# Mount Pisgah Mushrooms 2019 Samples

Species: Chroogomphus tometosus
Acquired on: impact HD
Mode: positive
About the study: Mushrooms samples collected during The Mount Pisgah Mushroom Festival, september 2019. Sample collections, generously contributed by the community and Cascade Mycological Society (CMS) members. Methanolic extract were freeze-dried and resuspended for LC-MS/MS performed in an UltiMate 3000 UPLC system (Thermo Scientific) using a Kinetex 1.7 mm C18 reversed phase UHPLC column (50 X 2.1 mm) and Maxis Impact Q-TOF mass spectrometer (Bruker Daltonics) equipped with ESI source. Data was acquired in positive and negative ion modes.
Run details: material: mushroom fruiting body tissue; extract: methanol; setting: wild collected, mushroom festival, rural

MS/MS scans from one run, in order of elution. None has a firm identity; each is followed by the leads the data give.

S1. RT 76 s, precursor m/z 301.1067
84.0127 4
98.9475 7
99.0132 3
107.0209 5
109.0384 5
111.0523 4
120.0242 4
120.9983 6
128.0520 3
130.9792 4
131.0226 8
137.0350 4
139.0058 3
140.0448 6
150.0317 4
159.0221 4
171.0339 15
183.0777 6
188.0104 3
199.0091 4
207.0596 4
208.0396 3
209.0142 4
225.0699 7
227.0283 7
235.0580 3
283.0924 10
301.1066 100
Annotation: Small ions: 140.0448 C5H6N3O2+. No confident formula. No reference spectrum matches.

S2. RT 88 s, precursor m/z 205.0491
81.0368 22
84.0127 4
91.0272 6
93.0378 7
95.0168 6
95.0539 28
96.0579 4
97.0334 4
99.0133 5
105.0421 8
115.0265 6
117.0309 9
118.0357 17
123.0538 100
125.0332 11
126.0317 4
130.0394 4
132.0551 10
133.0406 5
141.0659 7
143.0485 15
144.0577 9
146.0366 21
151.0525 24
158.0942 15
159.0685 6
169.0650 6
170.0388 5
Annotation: Small ions: 141.0659 C6H9N2O2+, 132.0551 C7H6N3+. No confident formula. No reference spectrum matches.

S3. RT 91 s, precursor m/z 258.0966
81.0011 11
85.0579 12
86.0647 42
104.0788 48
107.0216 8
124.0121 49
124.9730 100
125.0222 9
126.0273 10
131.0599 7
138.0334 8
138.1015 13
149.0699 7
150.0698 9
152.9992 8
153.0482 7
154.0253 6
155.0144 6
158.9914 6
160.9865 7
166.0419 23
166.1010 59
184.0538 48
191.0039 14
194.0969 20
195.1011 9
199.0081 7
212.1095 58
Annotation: Small ions: 131.0599 C8H7N2+. No confident formula. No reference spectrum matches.

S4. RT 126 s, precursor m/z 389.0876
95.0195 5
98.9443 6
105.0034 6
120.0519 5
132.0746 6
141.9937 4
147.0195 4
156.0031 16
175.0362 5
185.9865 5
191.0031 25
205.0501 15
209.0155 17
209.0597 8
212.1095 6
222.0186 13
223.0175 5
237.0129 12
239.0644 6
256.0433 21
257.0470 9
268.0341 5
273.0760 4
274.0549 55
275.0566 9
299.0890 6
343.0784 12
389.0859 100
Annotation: Formula candidates: C17H17ClF3N2O3+, score 0.33. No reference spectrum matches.

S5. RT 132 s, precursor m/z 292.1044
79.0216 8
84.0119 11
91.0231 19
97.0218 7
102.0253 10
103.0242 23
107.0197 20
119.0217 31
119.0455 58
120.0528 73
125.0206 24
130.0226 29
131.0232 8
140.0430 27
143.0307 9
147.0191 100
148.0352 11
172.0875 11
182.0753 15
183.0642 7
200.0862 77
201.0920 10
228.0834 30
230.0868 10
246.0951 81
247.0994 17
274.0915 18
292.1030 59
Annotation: Best ion formula, uncertain: C12H14N5O4+.

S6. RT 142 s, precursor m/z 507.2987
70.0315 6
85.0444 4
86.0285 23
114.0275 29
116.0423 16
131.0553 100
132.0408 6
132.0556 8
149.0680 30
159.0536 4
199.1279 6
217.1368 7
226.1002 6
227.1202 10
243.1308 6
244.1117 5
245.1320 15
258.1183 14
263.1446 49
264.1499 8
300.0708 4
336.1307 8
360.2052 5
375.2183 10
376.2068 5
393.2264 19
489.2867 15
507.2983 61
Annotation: Losses from the precursor: H2O to 489.2867. Small ions: 132.0556 C7H6N3+. No confident formula. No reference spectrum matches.

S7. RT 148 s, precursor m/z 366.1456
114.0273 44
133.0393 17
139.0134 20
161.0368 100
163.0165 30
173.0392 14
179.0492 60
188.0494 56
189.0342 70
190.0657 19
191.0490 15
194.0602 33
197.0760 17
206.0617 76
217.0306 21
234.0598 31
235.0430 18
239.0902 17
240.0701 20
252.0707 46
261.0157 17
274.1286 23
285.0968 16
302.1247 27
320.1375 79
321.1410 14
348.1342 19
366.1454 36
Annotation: Probably not a sample metabolite as such: calcium adduct ion, CaC14H27N2O5Na+.

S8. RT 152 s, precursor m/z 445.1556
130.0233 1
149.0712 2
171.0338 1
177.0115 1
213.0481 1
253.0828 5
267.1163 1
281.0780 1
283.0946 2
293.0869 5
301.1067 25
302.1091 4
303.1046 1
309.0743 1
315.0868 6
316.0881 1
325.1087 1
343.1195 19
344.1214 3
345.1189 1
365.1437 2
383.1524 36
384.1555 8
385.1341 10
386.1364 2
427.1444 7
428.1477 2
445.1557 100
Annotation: Losses from the precursor: H2O to 427.1444, C2H4O2 to 385.1341. Formula candidates: C21H25N4O5S+, score 0.28. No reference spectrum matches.

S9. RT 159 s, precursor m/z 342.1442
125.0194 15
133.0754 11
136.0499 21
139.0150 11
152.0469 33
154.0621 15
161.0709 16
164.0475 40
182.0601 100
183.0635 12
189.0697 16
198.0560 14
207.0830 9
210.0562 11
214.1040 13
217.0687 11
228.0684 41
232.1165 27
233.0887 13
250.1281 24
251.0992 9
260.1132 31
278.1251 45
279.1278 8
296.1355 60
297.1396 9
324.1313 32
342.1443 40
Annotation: Small ions: 133.0754 C8H9N2+. No confident formula. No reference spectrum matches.

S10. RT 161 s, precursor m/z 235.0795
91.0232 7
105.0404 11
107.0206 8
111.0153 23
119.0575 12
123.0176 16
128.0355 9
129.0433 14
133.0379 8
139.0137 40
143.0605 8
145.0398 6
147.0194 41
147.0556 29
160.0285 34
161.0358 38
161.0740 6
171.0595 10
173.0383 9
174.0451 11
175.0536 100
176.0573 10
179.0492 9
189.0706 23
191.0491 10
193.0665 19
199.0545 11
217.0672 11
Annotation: Losses from the precursor: H2O to 217.0672. Small ions: 139.0137 C5H3N2O3+. No confident formula. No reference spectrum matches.

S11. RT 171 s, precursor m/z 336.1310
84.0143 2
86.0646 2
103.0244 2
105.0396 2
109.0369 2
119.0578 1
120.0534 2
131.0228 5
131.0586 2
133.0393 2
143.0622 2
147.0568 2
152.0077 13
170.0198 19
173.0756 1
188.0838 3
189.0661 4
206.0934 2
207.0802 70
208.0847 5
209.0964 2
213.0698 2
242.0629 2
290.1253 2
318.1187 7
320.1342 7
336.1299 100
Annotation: Losses from the precursor: H2O to 318.1187. No confident formula. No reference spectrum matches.

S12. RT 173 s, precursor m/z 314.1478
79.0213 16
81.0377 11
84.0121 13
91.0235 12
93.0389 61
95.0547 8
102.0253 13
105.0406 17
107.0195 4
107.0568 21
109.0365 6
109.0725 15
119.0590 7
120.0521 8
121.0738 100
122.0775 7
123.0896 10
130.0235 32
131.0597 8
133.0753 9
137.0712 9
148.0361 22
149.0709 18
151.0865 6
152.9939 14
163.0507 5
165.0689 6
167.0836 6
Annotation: Small ions: 137.0712 C7H9N2O+, 133.0753 C8H9N2+, 131.0597 C8H7N2+. No confident formula. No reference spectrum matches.

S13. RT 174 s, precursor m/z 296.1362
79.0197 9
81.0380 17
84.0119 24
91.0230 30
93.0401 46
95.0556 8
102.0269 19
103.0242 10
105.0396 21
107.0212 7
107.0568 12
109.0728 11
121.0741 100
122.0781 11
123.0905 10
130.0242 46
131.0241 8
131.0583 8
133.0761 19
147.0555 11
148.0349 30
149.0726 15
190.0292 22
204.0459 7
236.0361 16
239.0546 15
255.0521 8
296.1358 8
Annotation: Small ions: 133.0761 C8H9N2+. No confident formula. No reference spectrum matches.

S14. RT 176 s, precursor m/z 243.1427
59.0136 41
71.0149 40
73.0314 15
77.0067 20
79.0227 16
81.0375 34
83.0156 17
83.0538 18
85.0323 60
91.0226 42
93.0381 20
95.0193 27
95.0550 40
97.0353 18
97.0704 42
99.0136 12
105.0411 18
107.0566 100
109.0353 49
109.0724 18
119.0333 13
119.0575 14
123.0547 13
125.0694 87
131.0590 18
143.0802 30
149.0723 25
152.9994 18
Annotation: Small ions: 59.0136 C2H3O2+. No confident formula. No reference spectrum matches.

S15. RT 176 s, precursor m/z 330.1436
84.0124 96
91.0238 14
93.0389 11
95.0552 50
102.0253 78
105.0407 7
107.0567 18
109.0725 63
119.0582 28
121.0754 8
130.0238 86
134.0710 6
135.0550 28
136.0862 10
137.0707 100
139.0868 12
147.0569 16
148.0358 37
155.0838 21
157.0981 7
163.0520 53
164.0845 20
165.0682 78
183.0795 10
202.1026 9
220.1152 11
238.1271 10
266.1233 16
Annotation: Best ion formula, uncertain: C17H20N3O4+. This scan alone may not settle the call. Some main peaks are unassigned, so the spectrum may be mixed.

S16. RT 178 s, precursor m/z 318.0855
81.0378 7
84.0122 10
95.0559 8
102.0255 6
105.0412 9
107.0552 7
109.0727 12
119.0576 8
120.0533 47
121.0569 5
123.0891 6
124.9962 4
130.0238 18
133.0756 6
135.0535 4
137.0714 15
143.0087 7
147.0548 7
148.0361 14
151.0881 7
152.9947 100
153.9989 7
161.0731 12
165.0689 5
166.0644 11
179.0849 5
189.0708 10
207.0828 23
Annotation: Small ions: 137.0714 C7H9N2O+, 133.0756 C8H9N2+. No confident formula. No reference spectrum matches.

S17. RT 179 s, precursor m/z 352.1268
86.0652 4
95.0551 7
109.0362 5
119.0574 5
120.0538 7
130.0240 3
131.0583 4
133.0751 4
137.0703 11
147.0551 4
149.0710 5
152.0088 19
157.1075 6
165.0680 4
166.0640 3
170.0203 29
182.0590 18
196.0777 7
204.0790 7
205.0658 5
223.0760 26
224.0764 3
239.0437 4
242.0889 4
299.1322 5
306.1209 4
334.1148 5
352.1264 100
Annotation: Losses from the precursor: H2O to 334.1148, CH2O2 to 306.1209. Small ions: 157.1075 C6H13N4O+. No confident formula. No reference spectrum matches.

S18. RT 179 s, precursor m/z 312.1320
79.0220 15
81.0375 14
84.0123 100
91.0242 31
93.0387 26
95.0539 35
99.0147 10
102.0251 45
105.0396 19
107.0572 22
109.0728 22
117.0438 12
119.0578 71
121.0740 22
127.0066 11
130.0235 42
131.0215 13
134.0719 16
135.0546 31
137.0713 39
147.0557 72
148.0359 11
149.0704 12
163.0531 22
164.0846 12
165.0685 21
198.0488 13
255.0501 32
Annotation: Small ions: 137.0713 C7H9N2O+. No confident formula. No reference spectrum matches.

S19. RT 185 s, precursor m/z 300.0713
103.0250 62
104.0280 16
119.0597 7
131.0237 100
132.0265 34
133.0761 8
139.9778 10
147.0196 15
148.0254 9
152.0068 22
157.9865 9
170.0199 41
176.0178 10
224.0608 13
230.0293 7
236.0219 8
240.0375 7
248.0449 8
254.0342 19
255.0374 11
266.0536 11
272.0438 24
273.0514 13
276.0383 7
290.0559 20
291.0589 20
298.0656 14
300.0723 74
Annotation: Small ions: 119.0597 C7H7N2+. No confident formula. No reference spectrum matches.
